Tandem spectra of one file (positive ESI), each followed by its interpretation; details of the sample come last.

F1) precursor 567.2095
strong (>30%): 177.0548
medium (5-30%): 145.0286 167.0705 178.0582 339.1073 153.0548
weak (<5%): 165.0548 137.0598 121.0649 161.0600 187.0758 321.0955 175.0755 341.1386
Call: No formula scored well. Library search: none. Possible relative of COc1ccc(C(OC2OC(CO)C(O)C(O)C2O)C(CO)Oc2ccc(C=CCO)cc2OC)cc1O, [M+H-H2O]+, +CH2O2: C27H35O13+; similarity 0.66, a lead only. Retention time: 3.3 min.

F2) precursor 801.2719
strong (>30%): 175.0367 [C8H8NaO3+] 385.1258 [C19H22NaO7+] 399.1414 [C20H24NaO7+]
medium (5-30%): 219.0632 [C10H12NaO4+] 167.0701 [C9H11O3+] 121.0649 [C8H9O+] 137.0601 [C8H9O2+] 801.2775 [C41H46NaO15+ precursor] 408.1187 191.0701 [C11H11O3+] 165.0548 [C9H9O3+] 188.0444 400.1447 181.0497 [C9H9O4+]
Call: Tentatively COc1cc(C(O)C(CO)Oc2ccc(C(O)C(CO)Oc3c(OC)cc(C4Oc5c(OC)cc(C=CC=O)cc5C4CO)cc3OC)cc2OC)ccc1O (C41H46O15, [M+Na]+). Retention time: 3.5 min.
Chance of each structure for C41H46O15 [M+Na]+: COc1cc(C(O)C(CO)Oc2ccc(C(O)C(CO)Oc3c(OC)cc(C4Oc5c(OC)cc(C=CC=O)cc5C4CO)cc3OC)cc2OC)ccc1O, p=61%; other, p=39%

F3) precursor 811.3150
strong (>30%): 417.1524 385.1262
medium (5-30%): 418.1559 357.1314 [C18H22NaO6+] 386.1296 353.1005
weak (<5%): 358.1352 121.0648 325.1044
Call: Best ion formula, uncertain: C40H52NaO16+. Retention time: 3.5 min.

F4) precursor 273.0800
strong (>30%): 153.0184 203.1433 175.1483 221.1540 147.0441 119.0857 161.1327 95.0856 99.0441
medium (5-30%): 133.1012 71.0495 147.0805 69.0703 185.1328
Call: Low-mass fragments fit 133.1012 C10H13+, 119.0857 C9H11+, 95.0856 C7H11+, 71.0495 C4H7O+, 69.0703 C5H9+. No formula scored well. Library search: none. Retention time: 3.6 min.

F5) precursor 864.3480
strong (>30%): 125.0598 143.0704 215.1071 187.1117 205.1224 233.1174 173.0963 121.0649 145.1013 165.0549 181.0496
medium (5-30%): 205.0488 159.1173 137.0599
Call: Low-mass fragments fit 159.1173 C12H15+, 145.1013 C11H13+. No formula scored well. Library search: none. Retention time: 3.4 min.

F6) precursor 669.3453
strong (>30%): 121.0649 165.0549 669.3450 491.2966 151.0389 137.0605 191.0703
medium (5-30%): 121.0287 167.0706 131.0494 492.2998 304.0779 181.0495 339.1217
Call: Low-mass fragments fit 137.0605 C8H9O2+. Formula candidates: C41H49O8+ (score 0.08, explains 96%). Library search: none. Retention time: 3.5 min.

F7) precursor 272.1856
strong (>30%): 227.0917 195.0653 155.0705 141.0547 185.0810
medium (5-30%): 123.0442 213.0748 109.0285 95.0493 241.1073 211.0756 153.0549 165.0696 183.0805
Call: Best ion formula, uncertain: C14H26NO4+. Retention time: 3.4 min.

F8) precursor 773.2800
strong (>30%): 167.0704 [C9H11O3+] 121.0649 [C8H9O+] 137.0597 [C8H9O2+]
medium (5-30%): 177.0550 [C10H9O3+] 125.0597 [C7H9O2+] 209.0808 [C11H13O4+] 181.0493 [C9H9O4+] 153.0548 [C8H9O3+] 165.0556 [C9H9O3+] 149.0600 [C9H9O2+] 191.0705 [C11H11O3+] 355.1178 [C20H19O6+] 370.1417 [C21H22O6+•] 313.1066 [C18H17O5+]
Call: Best ion formula, uncertain: C42H45O14+. Retention time: 3.6 min.

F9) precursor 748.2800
strong (>30%): 165.0548 [C9H9O3+] 121.0649 [C8H9O+]
medium (5-30%): 151.0391 [C8H7O3+] 166.0581
weak (<5%): 477.1556 95.0493 175.0389 122.0683 313.1070 193.0492 207.0652 137.0598 225.0756 123.0441
Call: Best ion formula, uncertain: C36H46NO16+. Retention time: 3.5 min.

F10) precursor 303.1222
strong (>30%): 147.0441 [C9H7O2+] 151.0755 [C9H11O2+] 179.0704 [C10H11O3+]
medium (5-30%): 137.0598 [C8H9O2+] 148.0475 303.1223 [C17H19O5+ precursor] 151.0392 [C8H7O3+]
weak (<5%): 152.0790 180.0737 81.0701 121.0649 119.0492 91.0543 138.0634
Call: Tentatively 1,2-bis(4-hydroxy-3-methoxyphenyl)propan-1-one, COc1cc(C(=O)C(C)c2ccc(O)c(OC)c2)ccc1O or a related isomer (C17H18O5, [M+H]+). Retention time: 3.6 min.
Chance of each structure for C17H18O5 [M+H]+: 1,2-bis(4-hydroxy-3-methoxyphenyl)propan-1-one, COc1cc(C(=O)C(C)c2ccc(O)c(OC)c2)ccc1O, p=18%; 2-methoxy-5-[1-(6-methoxy-1,3-benzodioxol-5-yl)ethyl]phenol, COc1ccc(C(C)c2cc3c(cc2OC)OCO3)cc1O, p=5%; other, p=77%

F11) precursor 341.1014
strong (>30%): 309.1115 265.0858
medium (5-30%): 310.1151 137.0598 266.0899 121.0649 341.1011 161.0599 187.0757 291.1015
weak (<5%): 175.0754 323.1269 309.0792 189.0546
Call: Best ion formula, uncertain: C19H17O6+. Retention time: 3.5 min.

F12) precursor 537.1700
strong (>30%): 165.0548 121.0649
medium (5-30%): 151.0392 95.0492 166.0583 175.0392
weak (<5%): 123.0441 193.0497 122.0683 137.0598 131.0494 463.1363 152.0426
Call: Formula candidates: C24H29N2O12+ (score 0.15, explains 98%). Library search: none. Retention time: 3.5 min.

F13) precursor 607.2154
strong (>30%): 607.2154 [C31H36NaO11+ precursor] 410.1338 [C21H23NaO7+•]
medium (5-30%): 411.1376 395.1102 [C20H20NaO7+]
weak (<5%): 177.0531 [C8H10NaO3+] 409.1230 121.0650 137.0599 219.0632 396.1138 107.0494 189.0527 343.1161 351.2163
Call: Ion C31H36NaO11+, likely [M+Na]+ of C31H36O11; structure open. Retention time: 3.6 min.
Chance of each structure for C31H36O11 [M+Na]+: buddlenol B, COc1cc(C(O)C(CO)Oc2c(OC)cc(C3Oc4c(OC)cc(C=CCO)cc4C3CO)cc2OC)ccc1O, p=25%; Hedyotol C, COc1cc(C(O)C(CO)Oc2c(OC)cc(C3OCC4C(c5ccc(O)c(OC)c5)OCC34)cc2OC)ccc1O, p=23%; other, p=52%

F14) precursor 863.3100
strong (>30%): 205.0473 [C9H10NaO4+] 175.0367 [C8H8NaO3+]
medium (5-30%): 165.0549 [C9H9O3+] 121.0649 [C8H9O+] 137.0599 [C8H9O2+] 206.0505 151.0394 [C8H7O3+] 453.1540
weak (<5%): 304.0768 85.0287 167.0699
Call: Best ion formula, uncertain: C43H52NaO17+. Retention time: 3.5 min.
Chance of each structure for C43H52O17 [M+Na]+: COc1cc(C(O)C(CO)Oc2c(OC)cc(C(O)C(CO)Oc3c(OC)cc(C4OCC5C(c6cc(OC)c(O)c(OC)c6)OCC45)cc3OC)cc2OC)ccc1O, p=30%; 5'-Methoxyhedyotisol A, COc1cc(C(O)C(CO)Oc2c(OC)cc(C3OCC4C(c5cc(OC)c(OC(CO)C(O)c6cc(OC)c(O)c(OC)c6)c(OC)c5)OCC34)cc2OC)ccc1O, p=23%; COc1ccc(C(O)C(CO)Oc2c(OC)cc(C3OCC4C(c5cc(OC)c(OC(CO)C(O)c6cc(OC)c(O)c(OC)c6)c(OC)c5)OCC34)cc2OC)cc1O, p=4%; other, p=43%

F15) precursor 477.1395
strong (>30%): 477.1364 [C23H25O11+ precursor] 121.0649 [C8H9O+] 445.1111 [C22H21O10+ (loss of CH4O)] 165.0547 [C9H9O3+] 151.0394 [C8H7O3+] 163.0393 [C9H7O3+] 417.1151
medium (5-30%): 181.0503 [C9H9O4+] 446.1136 137.0598 [C8H9O2+] 167.0703 [C9H11O3+] 166.0580 435.1046 122.0682
Call: Best ion formula, uncertain: C23H25O11+. Retention time: 3.6 min.

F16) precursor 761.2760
strong (>30%): 153.0548 [C8H9O3+] 323.0915 [C19H15O5+] 167.0705 [C9H11O3+] 355.1180 [C20H19O6+] 353.1021 [C20H17O6+] 137.0599 [C8H9O2+] 367.1181 [C21H19O6+] 327.1225 [C19H19O5+] 335.0921 [C20H15O5+]
medium (5-30%): 131.0492 [C9H7O+] 151.0755 [C9H11O2+] 367.2097 [C20H31O6+] 121.0650 [C8H9O+] 337.1063 [C20H17O5+]
Call: Best ion formula, uncertain: C41H45O14+. Retention time: 3.5 min.

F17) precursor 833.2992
strong (>30%): 175.0367 [C8H8NaO3+] 205.0474 [C9H10NaO4+]
medium (5-30%): 206.0509 453.1515 176.0404 429.1508
weak (<5%): 415.1370 218.0559 165.0555 207.0672 121.0649 833.2988 [C42H50NaO16+ precursor] 232.0706 137.0599
Call: Ion C42H50NaO16+, likely [M+Na]+ of C42H50O16; structure open. Retention time: 3.6 min.
Chance of each structure for C42H50O16 [M+Na]+: COc1cc(C(O)C(CO)Oc2c(OC)cc(C3OCC4C(c5cc(OC)c(OC(CO)C(O)c6ccc(O)c(OC)c6)c(OC)c5)OCC34)cc2OC)ccc1O, p=22%; COc1cc(C(O)C(CO)Oc2ccc(C(O)C(CO)Oc3c(OC)cc(C4OCC5C(c6cc(OC)c(O)c(OC)c6)OCC45)cc3OC)cc2OC)ccc1O, p=6%; COc1cc(C(O)C(CO)Oc2c(OC)cc(C(O)C(CO)Oc3c(OC)cc(C4Oc5c(OC)cc(C=CCO)cc5C4CO)cc3OC)cc2OC)ccc1O, p=5%; COc1cc(C(O)C(CO)Oc2c(OC)cc(C3OCC4C(c5cc(OC)c(OC(CO)C(O)c6cccc(O)c6OC)c(OC)c5)OCC34)cc2OC)ccc1O, p=4%; other, p=63%

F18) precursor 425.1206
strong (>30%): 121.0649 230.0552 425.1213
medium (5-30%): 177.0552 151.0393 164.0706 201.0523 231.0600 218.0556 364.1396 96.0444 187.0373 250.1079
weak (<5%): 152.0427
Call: No formula scored well. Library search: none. Retention time: 3.4 min.

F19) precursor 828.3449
strong (>30%): 167.0704 [C9H11O3+] 181.0496 [C9H9O4+] 417.1534 [C22H25O8+] 191.0703 [C11H11O3+] 565.2073 [C31H33O10+]
medium (5-30%): 137.0598 [C8H9O2+] 387.1440 [C21H23O7+] 416.1464 [C22H24O8+•] 173.0598 [C11H9O2+] 205.0861 [C12H13O3+] 165.0547 [C9H9O3+] 121.0649 [C8H9O+] 203.0703 [C12H11O3+] 233.0810 [C13H13O4+]
Call: Tentatively COc1cc(C(O)C(CO)Oc2c(OC)cc(C3OCC4C(c5cc(OC)c(OC(CO)C(O)c6ccc(O)c(OC)c6)c(OC)c5)OCC34)cc2OC)ccc1O or a related isomer (C42H50O16, [M+NH4]+). Retention time: 3.6 min.
Chance of each structure for C42H50O16 [M+NH4]+: COc1cc(C(O)C(CO)Oc2ccc(C(O)C(CO)Oc3c(OC)cc(C4OCC5C(c6cc(OC)c(O)c(OC)c6)OCC45)cc3OC)cc2OC)ccc1O, p=20%; COc1cc(C(O)C(CO)Oc2c(OC)cc(C3OCC4C(c5cc(OC)c(OC(CO)C(O)c6ccc(O)c(OC)c6)c(OC)c5)OCC34)cc2OC)ccc1O, p=7%; Phyllostadimer A, COc1cc(C(O)C2COC(c3cc(OC)c(O)c(OC)c3)C(C3COC(C(O)c4ccc(O)c(OC)c4)COC3c3cc(OC)c(O)c(OC)c3)CO2)ccc1O, p=3%; other, p=70%

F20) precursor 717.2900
strong (>30%): 137.0598 [C8H9O2+] 121.0650 [C8H9O+]
medium (5-30%): 177.0550 [C10H9O3+] 161.0603 [C10H9O2+] 165.0554 [C9H9O3+] 219.1028 [C13H15O3+] 175.0757 [C11H11O2+] 151.0392 [C8H7O3+] 167.0708 [C9H11O3+] 131.0493 [C9H7O+] 417.1520 163.0757 [C10H11O2+] 323.1827 297.1118 [C18H17O4+]
Call: Best ion formula, uncertain: C40H45O12+. Retention time: 3.4 min.

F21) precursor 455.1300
strong (>30%): 230.0553 [C11H11NaO4+•] 121.0649 [C8H9O+] 455.1315 [C22H24NaO9+ precursor]
medium (5-30%): 231.0618 [C11H12NaO4+] 217.0475 [C10H10NaO4+] 248.0652 [C11H13NaO5+•] 181.0495 [C9H9O4+] 274.1075 137.0599 [C8H9O2+] 59.0609 247.0579 [C11H12NaO5+] 176.0445
weak (<5%): 165.0546 [C9H9O3+] 219.0636 [C10H12NaO4+]
Call: Ion C22H24NaO9+, likely [M+Na]+ of C22H24O9; structure open. Another ion of the same compound would help confirm this. Retention time: 3.3 min.

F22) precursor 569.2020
strong (>30%): 165.0547 [C9H9O3+] 121.0648 [C8H9O+]
medium (5-30%): 151.0391 [C8H7O3+] 166.0581 95.0492 [C6H7O+] 122.0681
weak (<5%): 193.0496 [C10H9O4+] 175.0390 [C10H7O3+] 123.0441 93.0699 495.1650 152.0425
Call: Best ion formula, uncertain: C30H33O11+. Retention time: 3.5 min.

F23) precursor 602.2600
strong (>30%): 191.0704 [C11H11O3+] 151.0391 [C8H7O3+] 137.0598 [C8H9O2+]
medium (5-30%): 387.1441 [C21H23O7+] 181.0496 [C9H9O4+] 131.0492 [C9H7O+] 263.0914 [C14H15O5+] 167.0707 [C9H11O3+] 355.1185 [C20H19O6+] 192.0739 165.0547 [C9H9O3+] 163.0756 [C10H11O2+] 179.0706 [C10H11O3+] 147.0442 [C9H7O2+]
Call: Tentatively COc1ccc(C2OCC3C(c4cc(OC)c(OC(CO)C(O)c5ccc(O)c(OC)c5)c(OC)c4)OCC23)cc1O or a related isomer (C31H36O11, [M+NH4]+). Likely class: Furanoid lignans. Retention time: 3.5 min.

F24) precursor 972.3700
strong (>30%): 121.0648 [C8H9O+] 167.0703 [C9H11O3+] 165.0550 [C9H9O3+] 137.0598 [C8H9O2+] 163.0757 [C10H11O2+] 181.0497 [C9H9O4+] 191.0703 [C11H11O3+] 151.0394 [C8H7O3+]
medium (5-30%): 131.0493 [C9H7O+] 207.0651 [C11H11O4+] 161.0601 [C10H9O2+] 122.0681 193.0865 [C11H13O3+] 177.0546 [C10H9O3+]
Call: Best ion formula, uncertain: C44H62NO23+. Retention time: 3.6 min.

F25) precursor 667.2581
strong (>30%): 125.0598 [C7H9O2+] 187.1119 [C13H15O+] 215.1071 [C14H15O2+] 145.1013 [C11H13+] 173.0963 [C12H13O+] 143.0704 [C7H11O3+] 205.1225 [C13H17O2+] 97.0650 [C6H9O+] 83.0494 [C5H7O+]
medium (5-30%): 233.1176 [C14H17O3+] 121.0650 [C8H9O+] 159.1171 [C12H15+] 191.1068 [C12H15O2+] 181.0499 [C9H9O4+]
Call: Best ion formula, uncertain: C32H43O15+. Retention time: 3.4 min.

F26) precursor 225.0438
strong (>30%): 225.0438 [C8H17OS3+ precursor] 168.9812 [C4H9OS3+ (loss of C4H8)] 137.0090 [C4H9OS2+ (loss of C4H8S)] 57.0704 [C4H9+]
medium (5-30%): 89.0421 [C4H9S+] 87.0264 [C4H7S+] 139.0391 184.0934 165.0550 193.0989 95.0493 [C6H7O+] 106.9985 [C3H7S2+] 56.9653
weak (<5%): 55.0547 [C4H7+]
Call: Best ion formula, uncertain: C8H17OS3+. Retention time: 3.6 min.
Chance of each structure for C8H16OS3 [M+H]+: CC1(C)CS(=O)CC(C)(C)SS1 (in silico), p=8%; Foetisulfide A, CCC(C)SSCC=C[S+](C)[O-], p=5%; CC1(C)CS(=O)C(C)(C)CSS1 (in silico), p=4%; CC1(C)CSSCC(C)(C)S1=O (in silico), p=3%; other, p=80%

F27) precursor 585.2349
strong (>30%): 359.1493 [C20H23O6+] 327.1227 [C19H19O5+] 151.0392 [C8H7O3+] 153.0548 [C8H9O3+]
medium (5-30%): 360.1529 121.0649 [C8H9O+] 328.1272 313.1064 [C18H17O5+] 253.0857 [C16H13O3+] 137.0599 [C8H9O2+] 167.0703 [C9H11O3+] 165.0547 [C9H9O3+] 299.1265 [C18H19O4+] 125.0599 [C7H9O2+]
Call: Ion C31H37O11+, likely [M+H]+ of C31H36O11; structure open. Retention time: 3.4 min.
Chance of each structure for C31H36O11 [M+H]+: COc1cc(C(=O)C(CO)Oc2c(OC)cc(C3Oc4c(OC)cc(CCCO)cc4C3CO)cc2OC)ccc1O (in silico), p=17%; COC1=CC2(C=C(OC)C1=O)C(CO)C(c1ccc(O)c(OC)c1)OC2C(CO)Oc1ccc(C=CCO)cc1OC, p=3%; other, p=80%

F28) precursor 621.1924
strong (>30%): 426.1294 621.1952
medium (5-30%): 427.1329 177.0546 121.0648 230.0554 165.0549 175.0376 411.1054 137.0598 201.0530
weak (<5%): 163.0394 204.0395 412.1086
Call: Formula candidates: C31H34NaO12+ (score 0.09, explains 97%). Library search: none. Retention time: 3.4 min.

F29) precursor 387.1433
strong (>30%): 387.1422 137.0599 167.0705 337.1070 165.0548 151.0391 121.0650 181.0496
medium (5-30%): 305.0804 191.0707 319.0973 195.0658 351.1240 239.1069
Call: Reads as calcium adduct ion (CaC18H28O5Na+). Retention time: 3.4 min.

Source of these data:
Acquired on: Q Exactive
Material: bedding
Run type: medium control
Title: ONR RatStudy
Keywords: Sleep Deprivation
MassIVE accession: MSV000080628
